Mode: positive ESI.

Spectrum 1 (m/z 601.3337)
strong (>30%): 341.3041 [C21H41O3+]
medium (5-30%): 85.1010 [C6H13+] 95.0852 [C7H11+] 98.9838 [H4O4P+] 104.1067 155.0100 [C3H8O5P+] 173.0207 [C3H10O6P+] 184.0719 342.3090 482.3588 583.3201
-> Likely the lipid LPI 18:0 (C27H53O12P, [M+H]+). Confidence 0.83. It comes off at 13.0 min.

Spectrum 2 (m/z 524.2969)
strong (>30%): 184.0737
medium (5-30%): 86.0964 [C5H12N+] 104.1070 [C5H14NO+] 185.0762 236.1495 [C10H22NO5+] 252.0636 [C8H15NO6P+] 262.2532 [C18H32N+] 522.3575
weak (<5%): 125.0000 [C2H6O4P+] 126.0309 [C2H9NO3P+] 515.2941
-> Tentative composition C24H47NO9P+. Confidence 0.88. It comes off at 12.9 min.

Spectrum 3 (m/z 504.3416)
strong (>30%): 104.1068 [C5H14NO+] 445.2693 [C21H43NaO6P+] 504.3417 [C24H52NNaO6P+ (precursor)]
medium (5-30%): 86.0960 [C5H12N+] 146.9814 [C2H5NaO4P+] 361.2736 [C23H37O3+] 362.2778 446.2718
weak (<5%): 71.0723 79.0545 81.0694 87.0995 91.0534 93.0696 95.0851 [C7H11+] 105.0700 [C8H9+] 105.1105 119.0849 121.1006 129.0544
-> A weak lead: LPC O-16:0, C24H52NO6P, [M+Na]+. Confidence 0.59. It comes off at 13.0 min.

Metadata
Sample origin: Orbicella faveolata
Instrument: impact II
Preparation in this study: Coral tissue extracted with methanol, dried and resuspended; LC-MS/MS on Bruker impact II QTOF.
Material: coral tissue extract
Time: Winter
Data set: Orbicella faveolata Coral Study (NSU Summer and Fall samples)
